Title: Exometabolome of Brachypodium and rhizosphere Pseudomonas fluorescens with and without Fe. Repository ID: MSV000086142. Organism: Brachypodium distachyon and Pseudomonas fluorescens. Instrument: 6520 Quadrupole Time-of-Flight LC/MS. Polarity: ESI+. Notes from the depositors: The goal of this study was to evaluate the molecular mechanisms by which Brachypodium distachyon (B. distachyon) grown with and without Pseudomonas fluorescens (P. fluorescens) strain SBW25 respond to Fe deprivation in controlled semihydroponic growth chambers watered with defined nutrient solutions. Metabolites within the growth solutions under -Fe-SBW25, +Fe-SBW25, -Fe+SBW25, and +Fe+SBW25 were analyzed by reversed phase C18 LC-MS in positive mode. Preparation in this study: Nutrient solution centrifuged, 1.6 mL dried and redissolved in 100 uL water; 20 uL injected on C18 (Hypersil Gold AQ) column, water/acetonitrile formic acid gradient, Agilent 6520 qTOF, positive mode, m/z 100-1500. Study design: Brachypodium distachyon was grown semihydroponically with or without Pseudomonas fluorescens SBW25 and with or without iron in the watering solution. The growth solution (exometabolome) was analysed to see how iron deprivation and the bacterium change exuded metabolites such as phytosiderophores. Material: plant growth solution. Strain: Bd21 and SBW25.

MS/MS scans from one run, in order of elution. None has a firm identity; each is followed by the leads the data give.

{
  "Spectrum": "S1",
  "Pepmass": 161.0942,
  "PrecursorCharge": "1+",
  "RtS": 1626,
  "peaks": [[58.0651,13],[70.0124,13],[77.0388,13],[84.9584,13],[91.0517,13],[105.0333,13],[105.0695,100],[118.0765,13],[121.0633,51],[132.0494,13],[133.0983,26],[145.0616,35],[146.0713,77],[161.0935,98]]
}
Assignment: Ion formula probably C11H13O+. A better scan would help confirm this. Confidence 0.86.
Annotated peaks: 77.0388 C6H5+ loss of C5H8O | 105.0333 C7H5O+ loss of C4H8 | 105.0695 C8H9+ loss of C3H4O | 118.0765 C9H10+• | 121.0633 C8H9O+ loss of C3H4 | 146.0713 C10H10O+• | 161.0935 C11H13O+ (precursor)

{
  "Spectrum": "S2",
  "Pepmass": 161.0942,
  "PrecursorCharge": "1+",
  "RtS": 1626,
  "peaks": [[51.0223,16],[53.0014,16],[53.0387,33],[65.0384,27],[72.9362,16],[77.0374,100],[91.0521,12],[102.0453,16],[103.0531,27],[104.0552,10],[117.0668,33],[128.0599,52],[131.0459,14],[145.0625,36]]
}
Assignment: Ion formula probably C11H13O+. Confidence 0.77.
Annotated peaks: 51.0223 C4H3+ | 53.0014 C3HO+ | 53.0387 C4H5+ | 65.0384 C5H5+ loss of C6H8O | 77.0374 C6H5+ loss of C5H8O | 102.0453 C8H6+• | 103.0531 C8H7+ loss of C3H6O | 145.0625 C10H9O+ loss of CH4

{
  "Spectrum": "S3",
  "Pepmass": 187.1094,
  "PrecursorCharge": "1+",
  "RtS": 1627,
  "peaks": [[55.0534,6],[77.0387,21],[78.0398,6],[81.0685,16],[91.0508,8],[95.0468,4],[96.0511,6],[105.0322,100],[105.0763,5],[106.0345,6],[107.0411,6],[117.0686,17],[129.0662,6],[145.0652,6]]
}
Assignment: Ion C13H15O+, likely [M+H]+ of C13H14O; structure open. A better scan would help confirm this. Confidence 0.77.
Annotated peaks: 55.0534 C4H7+ | 77.0387 C6H5+ | 81.0685 C6H9+ | 105.0322 C7H5O+ loss of C6H10 | 117.0686 C9H9+ loss of C4H6O

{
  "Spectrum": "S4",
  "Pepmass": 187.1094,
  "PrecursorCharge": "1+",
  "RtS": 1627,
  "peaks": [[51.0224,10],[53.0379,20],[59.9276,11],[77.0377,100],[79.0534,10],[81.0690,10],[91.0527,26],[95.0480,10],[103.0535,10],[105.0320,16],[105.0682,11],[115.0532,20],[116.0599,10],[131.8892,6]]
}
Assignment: Ion formula probably C13H15O+. Confidence 0.55.
Annotated peaks: 51.0224 C4H3+ | 53.0379 C4H5+ | 77.0377 C6H5+ | 79.0534 C6H7+ | 81.0690 C6H9+ | 91.0527 C7H7+ loss of C6H8O | 95.0480 C6H7O+ loss of C7H8 | 103.0535 C8H7+ loss of C5H8O | 105.0320 C7H5O+ loss of C6H10 | 105.0682 C8H9+ loss of C5H6O | 115.0532 C9H7+ loss of C4H8O
Ranked candidates for C13H14O [M+H]+: 0.11 cyclohexen-1-yl(phenyl)methanone, O=C(C1=CCCCC1)c1ccccc1 | 0.03 (2-methylcyclopenten-1-yl)-phenylmethanone, CC1=C(C(=O)c2ccccc2)CCC1 | 0.86 something else

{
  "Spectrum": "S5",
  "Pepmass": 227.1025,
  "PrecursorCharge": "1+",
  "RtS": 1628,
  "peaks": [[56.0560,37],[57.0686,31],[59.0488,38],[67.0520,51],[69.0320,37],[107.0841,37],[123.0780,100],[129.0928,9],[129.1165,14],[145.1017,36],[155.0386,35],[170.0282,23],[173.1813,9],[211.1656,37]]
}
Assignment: Ion C13H16NaO2+, likely [M+Na]+ of C13H16O2; structure open. A better scan would help confirm this. Confidence 0.72.
Annotated peaks: 57.0686 C4H9+ | 59.0488 C3H7O+ | 69.0320 C4H5O+ | 107.0841 C8H11+ | 123.0780 C6H12NaO+
Ranked candidates for C13H16O2 [M+Na]+: 0.15 Phenethyl senecioate, CC(C)=CC(=O)OCCc1ccccc1 | 0.08 3-Hexenyl benzoate, CCC=CCCOC(=O)c1ccccc1 | 0.08 Benzyl 2,3-dimethyl-2-butenoate, CC(C)=C(C)C(=O)OCc1ccccc1 | 0.04 1-phenylheptane-1,2-dione, CCCCCC(=O)C(=O)c1ccccc1 | 0.03 2'-oxosattabacin, CC(C)CC(=O)C(O)=Cc1ccccc1 | 0.62 something else

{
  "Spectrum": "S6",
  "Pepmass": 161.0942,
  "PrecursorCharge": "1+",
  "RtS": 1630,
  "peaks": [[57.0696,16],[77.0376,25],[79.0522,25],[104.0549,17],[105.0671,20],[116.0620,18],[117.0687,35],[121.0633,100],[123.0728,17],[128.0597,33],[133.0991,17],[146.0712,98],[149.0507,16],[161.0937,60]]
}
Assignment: Ion formula probably C11H13O+. Confidence 0.88.
Annotated peaks: 57.0696 C4H9+ | 77.0376 C6H5+ loss of C5H8O | 116.0620 C9H8+• | 117.0687 C9H9+ loss of C2H4O | 121.0633 C8H9O+ loss of C3H4 | 133.0991 C10H13+ loss of CO | 146.0712 C10H10O+• | 161.0937 C11H13O+ (precursor)

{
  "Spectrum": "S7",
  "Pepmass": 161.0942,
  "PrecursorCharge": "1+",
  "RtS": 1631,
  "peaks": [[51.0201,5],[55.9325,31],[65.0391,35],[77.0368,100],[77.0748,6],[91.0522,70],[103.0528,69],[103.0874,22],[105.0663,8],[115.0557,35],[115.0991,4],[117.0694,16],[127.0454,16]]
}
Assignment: Ion formula probably C11H13O+. A better scan would help confirm this.

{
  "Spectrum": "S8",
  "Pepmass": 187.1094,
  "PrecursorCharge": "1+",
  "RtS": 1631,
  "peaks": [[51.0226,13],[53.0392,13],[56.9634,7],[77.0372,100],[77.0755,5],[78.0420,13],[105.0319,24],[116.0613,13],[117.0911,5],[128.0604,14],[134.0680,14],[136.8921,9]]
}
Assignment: Ion formula probably C13H15O+. Confidence 0.55.
Annotated peaks: 51.0226 C4H3+ | 77.0372 C6H5+ | 105.0319 C7H5O+ loss of C6H10 | 116.0613 C9H8+• | 128.0604 C10H8+•
Ranked candidates for C13H14O [M+H]+: 0.11 cyclohexen-1-yl(phenyl)methanone, O=C(C1=CCCCC1)c1ccccc1 | 0.03 (2-methylcyclopenten-1-yl)-phenylmethanone, CC1=C(C(=O)c2ccccc2)CCC1 | 0.86 something else

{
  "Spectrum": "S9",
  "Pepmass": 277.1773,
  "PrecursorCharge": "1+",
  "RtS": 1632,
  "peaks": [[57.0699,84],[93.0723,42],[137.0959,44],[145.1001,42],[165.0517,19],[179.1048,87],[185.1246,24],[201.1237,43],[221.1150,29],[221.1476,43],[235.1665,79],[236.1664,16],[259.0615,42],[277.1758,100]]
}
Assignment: Ion formula probably C17H25O3+. Confidence 0.84.
Annotated peaks: 57.0699 C4H9+ | 137.0959 C9H13O+ | 145.1001 C11H13+ | 179.1048 C11H15O2+ loss of C6H10O | 221.1150 C13H17O3+ loss of C4H8 | 235.1665 C15H23O2+ loss of C2H2O | 277.1758 C17H25O3+ (precursor)

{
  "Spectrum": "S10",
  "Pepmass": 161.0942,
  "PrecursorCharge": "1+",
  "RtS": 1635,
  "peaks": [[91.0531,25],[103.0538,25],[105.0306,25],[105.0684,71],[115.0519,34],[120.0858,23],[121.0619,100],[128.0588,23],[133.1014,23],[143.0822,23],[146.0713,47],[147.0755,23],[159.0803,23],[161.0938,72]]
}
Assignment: Ion formula probably C11H13O+. A better scan would help confirm this.

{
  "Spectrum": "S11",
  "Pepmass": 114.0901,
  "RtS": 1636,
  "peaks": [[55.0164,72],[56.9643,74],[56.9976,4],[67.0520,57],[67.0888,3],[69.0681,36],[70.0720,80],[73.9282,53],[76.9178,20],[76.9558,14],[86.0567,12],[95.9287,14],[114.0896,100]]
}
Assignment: Ion formula probably C6H12NO+. Much of the strong signal is not assigned to this ion.

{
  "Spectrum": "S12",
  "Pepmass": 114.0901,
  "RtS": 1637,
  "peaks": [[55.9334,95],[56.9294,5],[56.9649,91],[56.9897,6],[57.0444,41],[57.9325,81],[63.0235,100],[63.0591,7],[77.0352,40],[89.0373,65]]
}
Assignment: Ion formula probably C6H12NO+. A better scan would help confirm this. Much of the strong signal is not assigned to this ion.

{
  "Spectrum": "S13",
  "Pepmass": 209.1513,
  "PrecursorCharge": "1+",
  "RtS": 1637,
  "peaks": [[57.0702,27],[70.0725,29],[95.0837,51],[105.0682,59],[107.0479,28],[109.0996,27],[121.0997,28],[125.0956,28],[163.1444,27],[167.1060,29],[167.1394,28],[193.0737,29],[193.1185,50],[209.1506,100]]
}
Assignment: The ion is C13H21O2+.

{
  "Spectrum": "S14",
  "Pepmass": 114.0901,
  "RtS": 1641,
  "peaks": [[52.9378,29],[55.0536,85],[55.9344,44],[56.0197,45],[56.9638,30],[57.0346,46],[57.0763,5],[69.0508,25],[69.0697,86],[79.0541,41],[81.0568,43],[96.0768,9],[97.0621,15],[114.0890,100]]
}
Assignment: Ion C6H12NO+, likely [M+H]+ of C6H11NO; structure open. Confidence 0.82.
Annotated peaks: 55.0536 C4H7+ loss of C2H5NO | 69.0697 C5H9+ loss of CH3NO | 79.0541 C6H7+ loss of H2O + NH3
Ranked candidates for C6H11NO [M+H]+: 0.17 Caprolactam, OC1=NCCCCC1 | 0.04 4-aminohex-5-en-3-one, C=CC(N)C(=O)CC | 0.79 something else

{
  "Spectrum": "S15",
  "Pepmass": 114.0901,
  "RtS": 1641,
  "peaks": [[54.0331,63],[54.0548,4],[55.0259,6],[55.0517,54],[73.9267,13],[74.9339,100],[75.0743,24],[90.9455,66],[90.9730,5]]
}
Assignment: Ion C6H12NO+, likely [M+H]+ of C6H11NO; structure open. Much of the strong signal is not assigned to this ion.

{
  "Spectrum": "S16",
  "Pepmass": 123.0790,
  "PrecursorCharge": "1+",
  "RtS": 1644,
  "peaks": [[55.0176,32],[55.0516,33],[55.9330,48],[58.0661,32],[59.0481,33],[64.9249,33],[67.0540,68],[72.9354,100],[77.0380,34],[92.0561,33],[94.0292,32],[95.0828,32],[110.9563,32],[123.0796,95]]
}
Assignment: The ion is C8H11O+. A better scan would help confirm this. Much of the strong signal is not assigned to this ion.

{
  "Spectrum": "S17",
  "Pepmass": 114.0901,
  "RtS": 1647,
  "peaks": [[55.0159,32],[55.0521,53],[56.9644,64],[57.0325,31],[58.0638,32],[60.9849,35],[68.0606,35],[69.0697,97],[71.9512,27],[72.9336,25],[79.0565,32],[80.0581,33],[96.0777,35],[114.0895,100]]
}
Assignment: Ion C6H12NO+, likely [M+H]+ of C6H11NO; structure open.

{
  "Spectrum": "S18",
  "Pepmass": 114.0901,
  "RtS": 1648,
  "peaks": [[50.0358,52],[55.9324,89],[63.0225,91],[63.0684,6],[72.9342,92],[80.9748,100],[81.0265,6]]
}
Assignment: Ion formula probably C6H12NO+. A better scan would help confirm this. Much of the strong signal is not assigned to this ion.

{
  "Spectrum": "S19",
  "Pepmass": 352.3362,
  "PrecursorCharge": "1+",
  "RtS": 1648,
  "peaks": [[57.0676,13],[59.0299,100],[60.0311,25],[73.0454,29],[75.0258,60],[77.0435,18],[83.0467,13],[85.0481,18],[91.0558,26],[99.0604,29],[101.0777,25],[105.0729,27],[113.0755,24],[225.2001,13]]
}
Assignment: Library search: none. No formula scored well.

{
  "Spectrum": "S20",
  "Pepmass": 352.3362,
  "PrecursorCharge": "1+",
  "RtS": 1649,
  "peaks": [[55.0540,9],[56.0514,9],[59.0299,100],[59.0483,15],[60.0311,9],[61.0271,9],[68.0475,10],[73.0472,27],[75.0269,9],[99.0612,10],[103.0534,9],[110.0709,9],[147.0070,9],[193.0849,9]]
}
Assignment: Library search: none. No formula scored well. By mass alone: 103.0534 C8H7+, 61.0271 C2H5O2+, 59.0483 C3H7O+, 55.0540 C4H7+.

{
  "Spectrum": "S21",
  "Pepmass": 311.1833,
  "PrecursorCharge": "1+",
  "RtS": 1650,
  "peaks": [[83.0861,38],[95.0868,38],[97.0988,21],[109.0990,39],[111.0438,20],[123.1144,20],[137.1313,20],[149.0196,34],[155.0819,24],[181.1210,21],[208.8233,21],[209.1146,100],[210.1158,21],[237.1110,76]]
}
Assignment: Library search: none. No formula scored well. By mass alone: 137.1313 C10H17+, 111.0438 C6H7O2+.

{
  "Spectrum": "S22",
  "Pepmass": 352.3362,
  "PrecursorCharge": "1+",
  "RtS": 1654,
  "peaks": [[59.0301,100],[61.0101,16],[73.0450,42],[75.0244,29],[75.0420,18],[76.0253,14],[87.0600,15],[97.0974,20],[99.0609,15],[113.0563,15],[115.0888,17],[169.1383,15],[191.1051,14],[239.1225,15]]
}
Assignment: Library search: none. No formula scored well.

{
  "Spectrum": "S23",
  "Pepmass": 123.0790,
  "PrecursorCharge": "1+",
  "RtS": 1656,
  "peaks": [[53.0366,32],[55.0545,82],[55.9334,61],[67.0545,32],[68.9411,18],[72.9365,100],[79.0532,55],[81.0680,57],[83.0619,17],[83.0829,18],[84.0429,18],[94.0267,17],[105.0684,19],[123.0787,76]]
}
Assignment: Ion formula probably C8H11O+. Much of the strong signal is not assigned to this ion.

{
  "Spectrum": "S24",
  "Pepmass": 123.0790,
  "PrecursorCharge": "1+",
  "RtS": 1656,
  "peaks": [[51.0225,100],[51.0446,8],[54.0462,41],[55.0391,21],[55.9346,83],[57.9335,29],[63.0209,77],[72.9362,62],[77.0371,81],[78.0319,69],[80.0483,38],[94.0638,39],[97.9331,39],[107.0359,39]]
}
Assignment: Ion formula probably C8H11O+. Much of the strong signal is not assigned to this ion.

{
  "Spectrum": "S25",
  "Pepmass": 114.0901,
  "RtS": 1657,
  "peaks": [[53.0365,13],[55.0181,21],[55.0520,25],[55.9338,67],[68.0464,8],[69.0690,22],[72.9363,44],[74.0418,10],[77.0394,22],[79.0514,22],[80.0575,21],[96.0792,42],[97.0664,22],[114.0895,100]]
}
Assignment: The ion is C6H12NO+. A better scan would help confirm this.

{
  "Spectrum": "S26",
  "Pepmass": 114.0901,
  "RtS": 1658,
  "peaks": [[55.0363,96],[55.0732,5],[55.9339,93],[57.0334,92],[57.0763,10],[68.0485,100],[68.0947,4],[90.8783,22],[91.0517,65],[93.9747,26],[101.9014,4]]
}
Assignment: Ion C6H12NO+, likely [M+H]+ of C6H11NO; structure open. Much of the strong signal is not assigned to this ion.

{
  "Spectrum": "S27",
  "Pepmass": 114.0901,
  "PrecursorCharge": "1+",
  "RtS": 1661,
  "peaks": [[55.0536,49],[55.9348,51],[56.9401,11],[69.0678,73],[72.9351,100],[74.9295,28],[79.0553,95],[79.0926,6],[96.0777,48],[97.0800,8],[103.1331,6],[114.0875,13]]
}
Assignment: The ion is C6H12NO+. A better scan would help confirm this. Much of the strong signal is not assigned to this ion.

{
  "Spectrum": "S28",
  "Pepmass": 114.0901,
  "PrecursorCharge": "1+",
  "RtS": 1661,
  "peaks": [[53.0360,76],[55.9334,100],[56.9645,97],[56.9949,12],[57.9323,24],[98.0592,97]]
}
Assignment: Ion C6H12NO+, likely [M+H]+ of C6H11NO; structure open. Much of the strong signal is not assigned to this ion.

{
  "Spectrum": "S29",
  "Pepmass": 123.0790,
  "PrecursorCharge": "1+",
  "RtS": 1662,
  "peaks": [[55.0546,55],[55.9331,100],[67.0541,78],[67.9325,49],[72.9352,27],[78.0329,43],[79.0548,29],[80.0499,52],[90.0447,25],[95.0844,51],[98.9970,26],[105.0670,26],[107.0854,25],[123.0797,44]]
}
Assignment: The ion is C8H11O+.
